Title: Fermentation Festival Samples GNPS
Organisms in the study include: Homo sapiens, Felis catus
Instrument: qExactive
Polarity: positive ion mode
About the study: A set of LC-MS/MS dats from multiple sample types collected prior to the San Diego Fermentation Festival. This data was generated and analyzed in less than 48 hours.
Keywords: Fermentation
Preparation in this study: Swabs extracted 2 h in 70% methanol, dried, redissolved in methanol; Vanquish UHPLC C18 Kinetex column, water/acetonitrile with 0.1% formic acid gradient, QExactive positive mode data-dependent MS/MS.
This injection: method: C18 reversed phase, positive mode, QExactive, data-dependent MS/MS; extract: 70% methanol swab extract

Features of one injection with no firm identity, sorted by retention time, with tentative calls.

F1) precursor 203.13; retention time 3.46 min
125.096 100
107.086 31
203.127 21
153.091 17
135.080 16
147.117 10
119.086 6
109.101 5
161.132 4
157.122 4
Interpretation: Low-mass fragments fit 147.117 C11H15+, 125.096 C8H13O+.

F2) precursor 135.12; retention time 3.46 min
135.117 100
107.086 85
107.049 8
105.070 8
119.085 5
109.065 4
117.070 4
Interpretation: Unknown.

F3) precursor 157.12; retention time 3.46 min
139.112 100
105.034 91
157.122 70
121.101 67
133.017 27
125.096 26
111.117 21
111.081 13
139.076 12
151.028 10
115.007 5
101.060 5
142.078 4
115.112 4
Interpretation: Low-mass fragments fit 111.081 C7H11O+.

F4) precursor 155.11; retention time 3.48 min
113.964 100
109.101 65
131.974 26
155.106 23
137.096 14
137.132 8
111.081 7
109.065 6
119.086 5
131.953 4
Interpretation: Unknown.

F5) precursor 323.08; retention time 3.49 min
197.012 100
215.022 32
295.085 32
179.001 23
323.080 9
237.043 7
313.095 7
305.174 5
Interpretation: Reads as metal adduct ion. Estimated probability 0.71.

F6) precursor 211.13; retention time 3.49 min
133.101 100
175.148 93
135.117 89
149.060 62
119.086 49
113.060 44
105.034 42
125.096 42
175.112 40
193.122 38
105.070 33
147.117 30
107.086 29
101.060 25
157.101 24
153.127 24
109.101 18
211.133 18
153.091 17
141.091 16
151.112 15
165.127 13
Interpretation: Low-mass fragments fit 141.091 C8H13O2+, 101.060 C5H9O2+.

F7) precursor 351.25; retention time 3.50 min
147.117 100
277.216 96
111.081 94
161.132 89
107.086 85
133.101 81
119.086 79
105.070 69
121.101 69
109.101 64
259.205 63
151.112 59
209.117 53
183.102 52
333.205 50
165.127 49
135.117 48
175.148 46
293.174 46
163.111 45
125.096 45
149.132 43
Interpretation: Low-mass fragments fit 151.112 C10H15O+, 149.132 C11H17+, 147.117 C11H15+, 135.117 C10H15+, 133.101 C10H13+, 125.096 C8H13O+, 121.101 C9H13+, 119.086 C9H11+, 111.081 C7H11O+, 109.101 C8H13+, 107.086 C8H11+, 105.070 C8H9+.

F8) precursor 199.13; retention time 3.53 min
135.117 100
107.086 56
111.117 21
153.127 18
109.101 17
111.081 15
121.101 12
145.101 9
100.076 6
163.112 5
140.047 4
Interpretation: No annotation.

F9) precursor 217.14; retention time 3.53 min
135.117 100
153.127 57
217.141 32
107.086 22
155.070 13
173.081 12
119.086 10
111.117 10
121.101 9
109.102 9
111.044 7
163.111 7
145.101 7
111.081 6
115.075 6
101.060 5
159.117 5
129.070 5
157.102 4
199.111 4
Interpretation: No confident match or formula.

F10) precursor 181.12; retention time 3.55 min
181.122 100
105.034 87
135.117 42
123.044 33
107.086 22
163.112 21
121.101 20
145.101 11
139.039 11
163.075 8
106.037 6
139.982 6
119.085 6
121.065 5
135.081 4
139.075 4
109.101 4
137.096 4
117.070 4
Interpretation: Low-mass fragments fit 135.081 C9H11O+, 121.065 C8H9O+, 107.086 C8H11+.

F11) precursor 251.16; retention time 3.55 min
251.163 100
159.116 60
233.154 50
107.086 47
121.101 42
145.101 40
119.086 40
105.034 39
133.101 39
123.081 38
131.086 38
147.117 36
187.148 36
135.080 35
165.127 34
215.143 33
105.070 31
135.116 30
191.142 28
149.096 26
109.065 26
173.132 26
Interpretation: No confident match or formula.

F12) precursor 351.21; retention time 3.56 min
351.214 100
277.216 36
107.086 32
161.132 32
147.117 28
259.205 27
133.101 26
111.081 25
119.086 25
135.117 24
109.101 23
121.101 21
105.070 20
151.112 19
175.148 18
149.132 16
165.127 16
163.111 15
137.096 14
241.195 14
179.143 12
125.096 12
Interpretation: Low-mass fragments fit 165.127 C11H17O+, 161.132 C12H17+, 149.132 C11H17+, 147.117 C11H15+, 135.117 C10H15+, 133.101 C10H13+, 125.096 C8H13O+, 121.101 C9H13+, 119.086 C9H11+, 111.081 C7H11O+, 109.101 C8H13+, 107.086 C8H11+, 105.070 C8H9+.

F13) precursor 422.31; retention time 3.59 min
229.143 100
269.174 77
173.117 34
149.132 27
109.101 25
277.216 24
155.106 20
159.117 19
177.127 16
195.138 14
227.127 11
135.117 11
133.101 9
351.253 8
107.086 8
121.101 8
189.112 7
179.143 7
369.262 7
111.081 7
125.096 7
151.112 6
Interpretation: Low-mass fragments fit 159.117 C12H15+, 149.132 C11H17+, 135.117 C10H15+, 133.101 C10H13+, 125.096 C8H13O+, 121.101 C9H13+, 111.081 C7H11O+, 109.101 C8H13+, 107.086 C8H11+.

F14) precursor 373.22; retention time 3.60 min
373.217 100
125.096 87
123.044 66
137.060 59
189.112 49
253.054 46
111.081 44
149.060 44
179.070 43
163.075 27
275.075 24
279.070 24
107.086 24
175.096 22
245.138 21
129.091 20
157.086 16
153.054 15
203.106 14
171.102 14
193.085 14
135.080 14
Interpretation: Low-mass fragments fit 171.102 C9H15O3+, 129.091 C7H13O2+, 125.096 C8H13O+, 123.044 C7H7O2+, 111.081 C7H11O+, 107.086 C8H11+.

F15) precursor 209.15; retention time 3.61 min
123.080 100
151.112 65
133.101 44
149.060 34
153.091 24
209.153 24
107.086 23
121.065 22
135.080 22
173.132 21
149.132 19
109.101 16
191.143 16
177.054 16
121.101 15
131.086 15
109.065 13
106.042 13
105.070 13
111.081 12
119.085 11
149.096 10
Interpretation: No annotation.

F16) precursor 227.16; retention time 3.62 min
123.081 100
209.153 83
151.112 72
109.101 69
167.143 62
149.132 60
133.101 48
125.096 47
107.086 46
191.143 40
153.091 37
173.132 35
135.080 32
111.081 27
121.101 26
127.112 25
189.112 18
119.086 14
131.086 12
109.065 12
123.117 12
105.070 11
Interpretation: No annotation.

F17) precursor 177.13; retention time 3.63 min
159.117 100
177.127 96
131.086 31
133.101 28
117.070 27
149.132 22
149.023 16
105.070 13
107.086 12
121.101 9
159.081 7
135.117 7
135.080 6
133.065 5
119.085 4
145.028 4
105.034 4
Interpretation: Unknown.

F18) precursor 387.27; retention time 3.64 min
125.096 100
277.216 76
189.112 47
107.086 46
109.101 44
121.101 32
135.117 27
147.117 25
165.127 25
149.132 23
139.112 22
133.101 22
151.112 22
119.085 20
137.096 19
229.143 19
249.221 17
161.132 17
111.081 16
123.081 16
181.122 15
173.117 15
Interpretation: Low-mass fragments fit 161.132 C12H17+, 149.132 C11H17+, 147.117 C11H15+, 139.112 C9H15O+, 135.117 C10H15+, 133.101 C10H13+, 125.096 C8H13O+, 123.081 C8H11O+, 121.101 C9H13+, 119.085 C9H11+, 111.081 C7H11O+, 109.101 C8H13+, 107.086 C8H11+.

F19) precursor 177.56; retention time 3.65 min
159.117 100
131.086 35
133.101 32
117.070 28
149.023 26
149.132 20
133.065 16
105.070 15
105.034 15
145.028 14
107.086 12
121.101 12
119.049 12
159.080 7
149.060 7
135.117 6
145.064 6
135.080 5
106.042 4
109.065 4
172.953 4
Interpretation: No annotation.

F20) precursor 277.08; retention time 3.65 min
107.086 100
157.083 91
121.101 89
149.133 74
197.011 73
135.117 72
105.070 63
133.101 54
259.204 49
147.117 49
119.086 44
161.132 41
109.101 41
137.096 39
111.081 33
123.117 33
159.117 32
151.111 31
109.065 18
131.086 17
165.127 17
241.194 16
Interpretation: Low-mass fragments fit 111.081 C7H11O+, 109.065 C7H9O+.

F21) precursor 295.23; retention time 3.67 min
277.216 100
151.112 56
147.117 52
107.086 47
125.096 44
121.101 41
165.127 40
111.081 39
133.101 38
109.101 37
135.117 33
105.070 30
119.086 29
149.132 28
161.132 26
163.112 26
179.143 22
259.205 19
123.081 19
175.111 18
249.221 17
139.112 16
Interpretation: Unknown.

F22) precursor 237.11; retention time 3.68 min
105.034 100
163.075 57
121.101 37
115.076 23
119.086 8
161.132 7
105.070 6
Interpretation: Low-mass fragments fit 121.101 C9H13+, 115.076 C6H11O2+.
